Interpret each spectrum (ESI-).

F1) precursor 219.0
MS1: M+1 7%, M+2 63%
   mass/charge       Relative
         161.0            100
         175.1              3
Best ion formula, uncertain: C8H5Cl2O3-. Elutes at 29.6 min. Energy setting: 35.

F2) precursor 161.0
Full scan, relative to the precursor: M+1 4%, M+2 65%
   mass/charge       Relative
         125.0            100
Best ion formula, uncertain: C6H3Cl2O-. Possibly formed in the source. Elutes at 29.6 min. Energy setting: 35.

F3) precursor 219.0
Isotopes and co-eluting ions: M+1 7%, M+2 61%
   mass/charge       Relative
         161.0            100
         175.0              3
Composition C8H5Cl2O3-; not identified further. Elutes at 29.8 min. Energy setting: 35.

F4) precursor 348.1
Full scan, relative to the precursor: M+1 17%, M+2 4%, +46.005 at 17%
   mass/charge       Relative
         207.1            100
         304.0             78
Likely Ampicillin, CC1(C)SC2C(NC(=O)C(N)c3ccccc3)C(=O)N2C1C(=O)O or a close isomer (C16H19N3O4S, [M-H]-). This scan alone may not settle the call. Elutes at 29.7 min. Energy setting: 35.
Ranked candidates for C16H19N3O4S [M-H]-: Ampicillin, CC1(C)SC2C(NC(=O)C(N)c3ccccc3)C(=O)N2C1C(=O)O, p=0.16; none of these, p=0.84

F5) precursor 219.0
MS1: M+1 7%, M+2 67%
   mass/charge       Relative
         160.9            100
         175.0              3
Composition C8H5Cl2O3-; not identified further. This scan alone may not settle the call. Elutes at 29.6 min. Energy setting: 35.

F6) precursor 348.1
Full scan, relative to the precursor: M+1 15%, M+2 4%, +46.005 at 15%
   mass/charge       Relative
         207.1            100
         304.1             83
Likely Ampicillin, CC1(C)SC2C(NC(=O)C(N)c3ccccc3)C(=O)N2C1C(=O)O or a close isomer (C16H19N3O4S, [M-H]-). This scan alone may not settle the call. Elutes at 29.6 min. Energy setting: 35.
Ranked candidates for C16H19N3O4S [M-H]-: Ampicillin, CC1(C)SC2C(NC(=O)C(N)c3ccccc3)C(=O)N2C1C(=O)O, p=0.16; none of these, p=0.84

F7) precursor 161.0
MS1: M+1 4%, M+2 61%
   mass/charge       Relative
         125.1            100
Composition C6H3Cl2O-; not identified further. Possibly formed in the source. Elutes at 29.6 min. Energy setting: 35.

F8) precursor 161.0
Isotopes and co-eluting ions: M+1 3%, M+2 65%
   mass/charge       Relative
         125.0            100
Composition C6H3Cl2O-; not identified further. Possibly formed in the source. Elutes at 29.5 min. Energy setting: 35.

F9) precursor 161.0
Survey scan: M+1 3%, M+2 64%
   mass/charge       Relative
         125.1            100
Composition C6H3Cl2O-; not identified further. Possibly formed in the source. Elutes at 29.5 min. Energy setting: 35.

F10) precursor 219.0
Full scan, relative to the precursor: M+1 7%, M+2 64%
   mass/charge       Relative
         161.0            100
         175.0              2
Composition C8H5Cl2O3-; not identified further. Elutes at 29.6 min. Energy setting: 35.

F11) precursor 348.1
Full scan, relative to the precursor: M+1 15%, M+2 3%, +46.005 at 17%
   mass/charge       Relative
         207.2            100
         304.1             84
Best ion formula, uncertain: C16H18N3O4S-. This scan alone may not settle the call. Elutes at 29.7 min. Energy setting: 35.

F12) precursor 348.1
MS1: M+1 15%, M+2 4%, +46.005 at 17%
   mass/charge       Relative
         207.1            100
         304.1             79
Tentatively Ampicillin, CC1(C)SC2C(NC(=O)C(N)c3ccccc3)C(=O)N2C1C(=O)O or a related isomer (C16H19N3O4S, [M-H]-). This scan alone may not settle the call. Elutes at 29.5 min. Energy setting: 35.
Ranked candidates for C16H19N3O4S [M-H]-: Ampicillin, CC1(C)SC2C(NC(=O)C(N)c3ccccc3)C(=O)N2C1C(=O)O, p=0.56; CC1(C)SC2CN(NC(=O)Cc3ccccc3)C(=O)N2C1C(=O)O, p=0.06; Penicillin T, CC1(C)SC2C(NC(=O)Cc3ccc(N)cc3)C(=O)N2C1C(=O)O, p=0.06; cephradine, CC1=C(C(=O)O)N2C(=O)C(NC(=O)C(N)C3=CCC=CC3)C2SC1, p=0.04; none of these, p=0.28

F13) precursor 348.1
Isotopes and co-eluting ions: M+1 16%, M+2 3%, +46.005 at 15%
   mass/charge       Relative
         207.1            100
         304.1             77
Best ion formula, uncertain: C16H18N3O4S-. This scan alone may not settle the call. Elutes at 29.5 min. Energy setting: 35.

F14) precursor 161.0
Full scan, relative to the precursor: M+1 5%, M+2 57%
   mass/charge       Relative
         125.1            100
Best ion formula, uncertain: C6H3Cl2O-. Possibly formed in the source. Elutes at 29.6 min. Energy setting: 35.

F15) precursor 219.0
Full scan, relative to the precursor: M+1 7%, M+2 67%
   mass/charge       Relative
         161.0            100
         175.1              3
Best ion formula, uncertain: C8H5Cl2O3-. This scan alone may not settle the call. Elutes at 29.7 min. Energy setting: 35.

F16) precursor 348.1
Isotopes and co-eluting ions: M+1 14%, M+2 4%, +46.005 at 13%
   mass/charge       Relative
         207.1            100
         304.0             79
Best ion formula, uncertain: C16H18N3O4S-. This scan alone may not settle the call. Elutes at 29.7 min. Energy setting: 35.

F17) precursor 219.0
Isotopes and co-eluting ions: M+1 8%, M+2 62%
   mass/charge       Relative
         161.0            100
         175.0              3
[M-H]- of C8H6Cl2O3; best candidate, uncertain: 2,4-Dichlorophenoxyacetic acid, O=C(O)COc1ccc(Cl)cc1Cl. Elutes at 29.5 min. Energy setting: 35.

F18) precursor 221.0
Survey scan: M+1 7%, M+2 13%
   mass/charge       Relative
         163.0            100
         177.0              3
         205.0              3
Composition C8H5Cl2O3-; not identified further. What was isolated is the M+2 isotope of that ion. Elutes at 29.5 min. Energy setting: 35.

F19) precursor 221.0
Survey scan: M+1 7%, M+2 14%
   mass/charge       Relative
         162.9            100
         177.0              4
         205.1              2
Composition C8H5Cl2O3-; not identified further. What was isolated is the M+2 isotope of that ion. Elutes at 29.5 min. Energy setting: 35.

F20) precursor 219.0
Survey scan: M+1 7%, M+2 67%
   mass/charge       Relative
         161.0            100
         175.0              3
Composition C8H5Cl2O3-; not identified further. This scan alone may not settle the call. Elutes at 29.5 min. Energy setting: 35.

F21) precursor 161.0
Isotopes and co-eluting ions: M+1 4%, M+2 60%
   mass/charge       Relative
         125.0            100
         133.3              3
Best ion formula, uncertain: C6H3Cl2O-. Possibly formed in the source. Elutes at 29.7 min. Energy setting: 35.

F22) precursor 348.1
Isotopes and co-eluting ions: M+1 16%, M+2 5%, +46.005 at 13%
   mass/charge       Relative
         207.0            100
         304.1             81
Best ion formula, uncertain: C16H18N3O4S-. This scan alone may not settle the call. Elutes at 29.7 min. Energy setting: 35.

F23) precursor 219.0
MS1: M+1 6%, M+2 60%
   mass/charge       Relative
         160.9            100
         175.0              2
Best ion formula, uncertain: C8H5Cl2O3-. Elutes at 29.7 min. Energy setting: 35.

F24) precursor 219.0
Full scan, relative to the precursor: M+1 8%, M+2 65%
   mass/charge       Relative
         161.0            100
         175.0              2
Composition C8H5Cl2O3-; not identified further. Elutes at 29.7 min. Energy setting: 35.

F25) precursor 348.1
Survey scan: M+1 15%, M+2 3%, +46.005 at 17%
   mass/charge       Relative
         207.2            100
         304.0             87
Best ion formula, uncertain: C16H18N3O4S-. This scan alone may not settle the call. Elutes at 29.8 min. Energy setting: 35.

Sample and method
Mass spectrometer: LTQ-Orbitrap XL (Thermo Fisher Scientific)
Sample metadata: blank injection
Data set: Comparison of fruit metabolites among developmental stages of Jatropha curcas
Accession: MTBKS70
